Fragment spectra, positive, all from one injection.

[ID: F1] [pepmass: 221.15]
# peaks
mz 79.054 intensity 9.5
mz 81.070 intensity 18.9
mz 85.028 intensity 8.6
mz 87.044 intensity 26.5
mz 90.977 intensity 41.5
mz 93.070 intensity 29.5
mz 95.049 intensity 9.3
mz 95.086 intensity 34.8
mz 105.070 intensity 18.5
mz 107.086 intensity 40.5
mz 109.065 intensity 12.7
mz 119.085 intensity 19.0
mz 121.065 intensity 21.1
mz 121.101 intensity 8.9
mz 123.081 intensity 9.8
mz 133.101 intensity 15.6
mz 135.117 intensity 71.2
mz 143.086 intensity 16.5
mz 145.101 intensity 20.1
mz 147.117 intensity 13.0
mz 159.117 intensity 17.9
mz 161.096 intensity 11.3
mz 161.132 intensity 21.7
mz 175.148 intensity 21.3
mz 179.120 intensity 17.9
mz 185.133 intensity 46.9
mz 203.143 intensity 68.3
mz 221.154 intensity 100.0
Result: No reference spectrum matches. Formula: undetermined. Low-mass fragments fit 95.086 C7H11+, 87.044 C4H7O2+, 85.028 C4H5O2+, 81.070 C6H9+. Retention time: 522 s.

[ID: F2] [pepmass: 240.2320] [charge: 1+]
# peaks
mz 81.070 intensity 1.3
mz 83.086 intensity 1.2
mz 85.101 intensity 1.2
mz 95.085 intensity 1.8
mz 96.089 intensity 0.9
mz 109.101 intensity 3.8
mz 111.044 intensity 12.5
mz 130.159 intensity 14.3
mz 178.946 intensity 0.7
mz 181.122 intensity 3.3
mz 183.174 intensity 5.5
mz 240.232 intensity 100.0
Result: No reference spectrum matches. Formula: undetermined. Low-mass fragments fit 130.159 C8H20N+, 109.101 C8H13+, 95.085 C7H11+, 85.101 C6H13+, 83.086 C6H11+, 81.070 C6H9+. Retention time: 523 s.

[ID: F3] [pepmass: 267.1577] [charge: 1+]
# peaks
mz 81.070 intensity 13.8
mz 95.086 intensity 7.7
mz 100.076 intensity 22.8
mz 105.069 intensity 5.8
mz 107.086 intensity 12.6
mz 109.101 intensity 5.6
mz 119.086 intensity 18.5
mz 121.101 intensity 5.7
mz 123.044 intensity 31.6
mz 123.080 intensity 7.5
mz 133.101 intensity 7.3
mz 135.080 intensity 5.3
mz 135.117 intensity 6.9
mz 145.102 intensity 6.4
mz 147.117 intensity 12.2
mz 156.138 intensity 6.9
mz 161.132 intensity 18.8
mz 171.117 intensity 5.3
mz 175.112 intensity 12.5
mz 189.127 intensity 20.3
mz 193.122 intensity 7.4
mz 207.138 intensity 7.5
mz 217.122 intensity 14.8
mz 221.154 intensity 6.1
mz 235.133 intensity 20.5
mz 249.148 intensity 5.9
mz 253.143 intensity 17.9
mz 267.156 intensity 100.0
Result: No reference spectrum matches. Formula: undetermined. Low-mass fragments fit 161.132 C12H17+, 147.117 C11H15+, 135.117 C10H15+, 135.080 C9H11O+, 133.101 C10H13+, 123.080 C8H11O+, 121.101 C9H13+, 119.086 C9H11+, 109.101 C8H13+, 107.086 C8H11+, 105.069 C8H9+, 100.076 C5H10NO+, 95.086 C7H11+, 81.070 C6H9+. Retention time: 526 s.

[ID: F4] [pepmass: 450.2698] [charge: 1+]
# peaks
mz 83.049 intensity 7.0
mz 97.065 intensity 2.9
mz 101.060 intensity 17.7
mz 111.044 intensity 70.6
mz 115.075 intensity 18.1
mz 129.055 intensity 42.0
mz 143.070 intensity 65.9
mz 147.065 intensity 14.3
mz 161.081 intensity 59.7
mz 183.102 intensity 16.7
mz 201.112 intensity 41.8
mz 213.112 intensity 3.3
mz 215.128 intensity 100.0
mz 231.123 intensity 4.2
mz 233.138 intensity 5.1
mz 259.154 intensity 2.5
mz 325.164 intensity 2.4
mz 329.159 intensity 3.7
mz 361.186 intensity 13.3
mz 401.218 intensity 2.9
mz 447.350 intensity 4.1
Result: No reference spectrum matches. Formula: undetermined. Low-mass fragments fit 161.081 C7H13O4+, 143.070 C7H11O3+, 129.055 C6H9O3+, 115.075 C6H11O2+, 111.044 C6H7O2+, 101.060 C5H9O2+, 83.049 C5H7O+. Retention time: 529 s.

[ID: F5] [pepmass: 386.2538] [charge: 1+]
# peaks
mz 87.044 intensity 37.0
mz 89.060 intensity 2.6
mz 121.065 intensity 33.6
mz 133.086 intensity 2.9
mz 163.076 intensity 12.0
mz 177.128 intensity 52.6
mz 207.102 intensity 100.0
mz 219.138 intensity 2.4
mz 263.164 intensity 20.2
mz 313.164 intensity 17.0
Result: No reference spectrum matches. Formula: undetermined. Low-mass fragments fit 121.065 C8H9O+, 87.044 C4H7O2+. Retention time: 530 s.

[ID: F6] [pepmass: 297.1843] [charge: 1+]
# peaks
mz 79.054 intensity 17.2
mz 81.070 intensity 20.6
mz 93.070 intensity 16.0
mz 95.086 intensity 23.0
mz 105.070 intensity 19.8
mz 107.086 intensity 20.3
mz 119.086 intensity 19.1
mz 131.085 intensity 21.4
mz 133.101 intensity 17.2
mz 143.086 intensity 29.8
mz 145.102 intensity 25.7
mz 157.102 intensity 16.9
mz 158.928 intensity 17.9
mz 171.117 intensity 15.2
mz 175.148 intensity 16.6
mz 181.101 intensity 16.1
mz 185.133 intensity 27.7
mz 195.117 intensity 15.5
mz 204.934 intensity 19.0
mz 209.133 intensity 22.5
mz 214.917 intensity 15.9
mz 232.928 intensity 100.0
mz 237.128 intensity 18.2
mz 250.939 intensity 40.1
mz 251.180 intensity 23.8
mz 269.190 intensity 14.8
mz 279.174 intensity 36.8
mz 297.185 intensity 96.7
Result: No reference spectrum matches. Formula: undetermined. Low-mass fragments fit 171.117 C13H15+, 157.102 C12H13+, 145.102 C11H13+, 143.086 C11H11+, 133.101 C10H13+, 131.085 C10H11+, 119.086 C9H11+, 107.086 C8H11+, 105.070 C8H9+, 95.086 C7H11+, 93.070 C7H9+, 81.070 C6H9+, 79.054 C6H7+. Retention time: 531 s.

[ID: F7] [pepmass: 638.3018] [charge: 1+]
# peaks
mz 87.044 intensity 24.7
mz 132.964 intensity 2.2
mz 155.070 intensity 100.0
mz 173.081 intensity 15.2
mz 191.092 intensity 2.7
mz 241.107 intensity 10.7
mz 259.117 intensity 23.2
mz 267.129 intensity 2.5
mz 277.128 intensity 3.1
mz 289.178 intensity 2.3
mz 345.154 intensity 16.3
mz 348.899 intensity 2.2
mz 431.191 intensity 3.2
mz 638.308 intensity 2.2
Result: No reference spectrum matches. Formula: undetermined. Low-mass fragments fit 173.081 C8H13O4+, 155.070 C8H11O3+, 87.044 C4H7O2+. Retention time: 532 s.

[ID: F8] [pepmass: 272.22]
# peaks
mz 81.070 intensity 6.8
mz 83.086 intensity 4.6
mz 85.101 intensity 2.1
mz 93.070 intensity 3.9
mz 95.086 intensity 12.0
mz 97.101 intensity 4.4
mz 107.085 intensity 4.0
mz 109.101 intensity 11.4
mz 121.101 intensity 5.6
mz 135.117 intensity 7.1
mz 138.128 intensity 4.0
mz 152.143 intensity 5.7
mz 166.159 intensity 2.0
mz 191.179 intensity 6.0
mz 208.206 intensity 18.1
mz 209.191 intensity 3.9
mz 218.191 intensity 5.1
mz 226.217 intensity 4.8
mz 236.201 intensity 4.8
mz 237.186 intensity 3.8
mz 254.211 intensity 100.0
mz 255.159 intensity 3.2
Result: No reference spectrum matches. Formula: undetermined. Low-mass fragments fit 152.143 C10H18N+. Retention time: 533 s.

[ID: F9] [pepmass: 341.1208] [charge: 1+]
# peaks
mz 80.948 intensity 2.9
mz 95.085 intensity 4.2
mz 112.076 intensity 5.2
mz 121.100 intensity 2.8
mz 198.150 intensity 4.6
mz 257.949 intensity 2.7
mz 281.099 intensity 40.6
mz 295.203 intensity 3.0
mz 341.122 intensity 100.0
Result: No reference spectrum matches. Formula: undetermined. Low-mass fragments fit 112.076 C6H10NO+, 95.085 C7H11+. Retention time: 535 s.

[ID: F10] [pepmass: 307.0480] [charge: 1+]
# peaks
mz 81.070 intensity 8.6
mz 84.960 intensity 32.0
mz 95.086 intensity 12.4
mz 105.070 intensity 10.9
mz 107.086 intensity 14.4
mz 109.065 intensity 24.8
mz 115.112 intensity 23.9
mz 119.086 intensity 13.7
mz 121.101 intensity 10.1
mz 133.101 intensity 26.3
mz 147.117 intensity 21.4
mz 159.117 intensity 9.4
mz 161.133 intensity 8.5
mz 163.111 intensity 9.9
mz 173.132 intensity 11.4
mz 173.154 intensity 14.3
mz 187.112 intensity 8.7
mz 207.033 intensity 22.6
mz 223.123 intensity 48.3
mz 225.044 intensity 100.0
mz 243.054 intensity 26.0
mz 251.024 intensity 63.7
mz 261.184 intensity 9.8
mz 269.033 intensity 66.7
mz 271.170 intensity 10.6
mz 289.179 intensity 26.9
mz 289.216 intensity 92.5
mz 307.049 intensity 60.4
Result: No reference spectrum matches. Formula: undetermined. Low-mass fragments fit 121.101 C9H13+, 119.086 C9H11+, 109.065 C7H9O+, 107.086 C8H11+, 105.070 C8H9+, 95.086 C7H11+, 81.070 C6H9+. Retention time: 539 s.

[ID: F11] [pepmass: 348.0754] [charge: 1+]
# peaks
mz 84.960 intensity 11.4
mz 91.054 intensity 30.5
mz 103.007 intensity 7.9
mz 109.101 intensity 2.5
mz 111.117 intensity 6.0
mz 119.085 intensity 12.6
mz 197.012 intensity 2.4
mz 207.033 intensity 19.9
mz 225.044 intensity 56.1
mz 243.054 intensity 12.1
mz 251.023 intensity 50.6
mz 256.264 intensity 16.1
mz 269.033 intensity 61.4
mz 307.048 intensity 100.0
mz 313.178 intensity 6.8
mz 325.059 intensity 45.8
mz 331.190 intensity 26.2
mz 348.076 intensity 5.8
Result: Reads as metal adduct ion. Retention time: 539 s.

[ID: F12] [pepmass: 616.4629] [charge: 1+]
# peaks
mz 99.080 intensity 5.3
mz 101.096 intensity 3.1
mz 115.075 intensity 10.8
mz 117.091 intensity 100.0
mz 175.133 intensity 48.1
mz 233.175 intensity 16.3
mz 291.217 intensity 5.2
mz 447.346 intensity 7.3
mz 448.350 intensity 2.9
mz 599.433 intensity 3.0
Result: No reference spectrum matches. Formula: undetermined. Low-mass fragments fit 117.091 C6H13O2+, 115.075 C6H11O2+, 99.080 C6H11O+. Retention time: 540 s.

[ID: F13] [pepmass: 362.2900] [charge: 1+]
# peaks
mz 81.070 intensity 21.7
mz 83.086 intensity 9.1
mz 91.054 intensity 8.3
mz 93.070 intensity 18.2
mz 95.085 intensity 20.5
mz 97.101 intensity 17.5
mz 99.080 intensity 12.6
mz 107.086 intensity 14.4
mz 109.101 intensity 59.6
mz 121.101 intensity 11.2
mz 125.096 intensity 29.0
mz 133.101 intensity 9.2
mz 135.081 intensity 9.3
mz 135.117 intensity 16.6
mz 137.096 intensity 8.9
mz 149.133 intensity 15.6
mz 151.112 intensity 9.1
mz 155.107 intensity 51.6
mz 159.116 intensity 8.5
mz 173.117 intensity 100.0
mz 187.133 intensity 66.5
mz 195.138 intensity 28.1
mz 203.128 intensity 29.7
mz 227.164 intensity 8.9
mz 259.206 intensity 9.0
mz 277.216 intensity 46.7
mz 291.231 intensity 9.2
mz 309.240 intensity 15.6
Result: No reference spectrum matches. Formula: undetermined. Low-mass fragments fit 173.117 C9H17O3+, 159.116 C12H15+, 155.107 C9H15O2+, 151.112 C10H15O+, 149.133 C11H17+, 137.096 C9H13O+, 135.117 C10H15+, 135.081 C9H11O+, 133.101 C10H13+, 125.096 C8H13O+, 121.101 C9H13+, 109.101 C8H13+, 107.086 C8H11+, 99.080 C6H11O+, 97.101 C7H13+, 95.085 C7H11+, 93.070 C7H9+, 91.054 C7H7+, 83.086 C6H11+, 81.070 C6H9+. Retention time: 542 s.

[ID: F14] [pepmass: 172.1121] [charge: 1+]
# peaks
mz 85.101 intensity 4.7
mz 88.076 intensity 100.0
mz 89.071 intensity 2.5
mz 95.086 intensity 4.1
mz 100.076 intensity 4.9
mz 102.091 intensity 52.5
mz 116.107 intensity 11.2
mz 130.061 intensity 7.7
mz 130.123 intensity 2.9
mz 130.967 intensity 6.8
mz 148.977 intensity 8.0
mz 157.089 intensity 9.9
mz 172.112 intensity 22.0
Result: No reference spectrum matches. Formula: undetermined. Retention time: 544 s.

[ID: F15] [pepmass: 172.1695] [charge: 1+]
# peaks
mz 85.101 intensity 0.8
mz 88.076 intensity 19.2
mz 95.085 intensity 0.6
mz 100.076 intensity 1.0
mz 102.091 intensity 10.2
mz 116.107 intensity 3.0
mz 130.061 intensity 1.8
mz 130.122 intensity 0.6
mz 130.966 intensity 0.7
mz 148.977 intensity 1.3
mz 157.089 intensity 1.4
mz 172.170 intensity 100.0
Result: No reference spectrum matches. Formula: undetermined. Low-mass fragments fit 116.107 C6H14NO+, 102.091 C5H12NO+, 100.076 C5H10NO+, 88.076 C4H10NO+. Retention time: 544 s.

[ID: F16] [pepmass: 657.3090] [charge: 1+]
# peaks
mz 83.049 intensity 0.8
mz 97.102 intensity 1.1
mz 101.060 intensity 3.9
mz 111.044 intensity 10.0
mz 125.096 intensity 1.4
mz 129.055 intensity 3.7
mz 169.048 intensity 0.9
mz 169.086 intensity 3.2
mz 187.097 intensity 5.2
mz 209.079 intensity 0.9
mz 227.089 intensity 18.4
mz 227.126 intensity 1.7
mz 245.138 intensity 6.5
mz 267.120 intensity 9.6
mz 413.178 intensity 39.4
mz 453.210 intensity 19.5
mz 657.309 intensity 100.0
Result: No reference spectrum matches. Formula: undetermined. Low-mass fragments fit 169.086 C9H13O3+, 129.055 C6H9O3+, 111.044 C6H7O2+, 101.060 C5H9O2+. Retention time: 544 s.

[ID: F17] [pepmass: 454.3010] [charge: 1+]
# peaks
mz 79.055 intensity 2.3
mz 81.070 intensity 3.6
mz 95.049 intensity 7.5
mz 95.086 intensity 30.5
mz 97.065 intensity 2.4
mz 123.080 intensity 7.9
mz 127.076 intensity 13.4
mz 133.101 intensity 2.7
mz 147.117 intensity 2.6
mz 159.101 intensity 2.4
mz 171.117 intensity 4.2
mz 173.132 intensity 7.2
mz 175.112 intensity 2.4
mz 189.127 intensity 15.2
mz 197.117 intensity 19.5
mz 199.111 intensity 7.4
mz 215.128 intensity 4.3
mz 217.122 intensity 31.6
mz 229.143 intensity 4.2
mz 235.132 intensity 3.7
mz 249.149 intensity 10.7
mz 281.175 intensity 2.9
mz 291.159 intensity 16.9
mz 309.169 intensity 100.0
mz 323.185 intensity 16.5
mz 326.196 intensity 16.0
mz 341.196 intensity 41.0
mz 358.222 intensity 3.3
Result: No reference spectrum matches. Formula: undetermined. Low-mass fragments fit 173.132 C13H17+, 127.076 C7H11O2+, 123.080 C8H11O+, 95.086 C7H11+, 95.049 C6H7O+. Retention time: 545 s.

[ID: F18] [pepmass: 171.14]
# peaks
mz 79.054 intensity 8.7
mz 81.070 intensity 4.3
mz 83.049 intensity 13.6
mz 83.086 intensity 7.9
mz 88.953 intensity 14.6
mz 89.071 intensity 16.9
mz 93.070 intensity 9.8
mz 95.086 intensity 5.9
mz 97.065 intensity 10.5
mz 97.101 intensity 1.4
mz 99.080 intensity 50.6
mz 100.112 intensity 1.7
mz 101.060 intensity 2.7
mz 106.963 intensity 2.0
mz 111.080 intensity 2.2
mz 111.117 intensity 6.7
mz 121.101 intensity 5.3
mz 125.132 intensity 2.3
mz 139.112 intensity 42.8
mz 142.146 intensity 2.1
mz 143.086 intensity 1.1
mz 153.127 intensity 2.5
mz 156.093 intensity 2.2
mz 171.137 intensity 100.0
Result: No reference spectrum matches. Formula: undetermined. Low-mass fragments fit 111.117 C8H15+, 83.086 C6H11+, 83.049 C5H7O+, 81.070 C6H9+. Retention time: 545 s.

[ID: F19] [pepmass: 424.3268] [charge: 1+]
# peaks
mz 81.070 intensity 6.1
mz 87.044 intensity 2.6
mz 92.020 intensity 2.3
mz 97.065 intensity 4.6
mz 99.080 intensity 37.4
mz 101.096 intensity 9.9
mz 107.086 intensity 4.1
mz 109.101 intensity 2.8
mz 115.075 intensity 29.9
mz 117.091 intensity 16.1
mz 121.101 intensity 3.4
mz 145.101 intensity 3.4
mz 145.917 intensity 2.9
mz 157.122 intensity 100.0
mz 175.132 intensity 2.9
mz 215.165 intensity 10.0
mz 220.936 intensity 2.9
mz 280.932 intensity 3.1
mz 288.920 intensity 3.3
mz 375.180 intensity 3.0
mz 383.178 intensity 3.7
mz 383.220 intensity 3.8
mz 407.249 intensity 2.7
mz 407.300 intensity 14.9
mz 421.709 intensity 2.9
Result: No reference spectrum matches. Formula: undetermined. Low-mass fragments fit 157.122 C9H17O2+, 117.091 C6H13O2+, 115.075 C6H11O2+, 101.096 C6H13O+, 99.080 C6H11O+, 81.070 C6H9+. Retention time: 547 s.

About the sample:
Source given for the study: environmental samples
Instrument: Q Exactive
Study design: Non-targeted LC-MS/MS of dissolved organic matter extracted from coral reef seawater collected during a cruise across several reef sites. The design compares reef water samples from different sites, with system blanks as controls.
Setting: coral reef
Extract: PPL solid phase extraction
Material: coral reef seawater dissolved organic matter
Project: Coral Reef DOM - HRAMP
Repository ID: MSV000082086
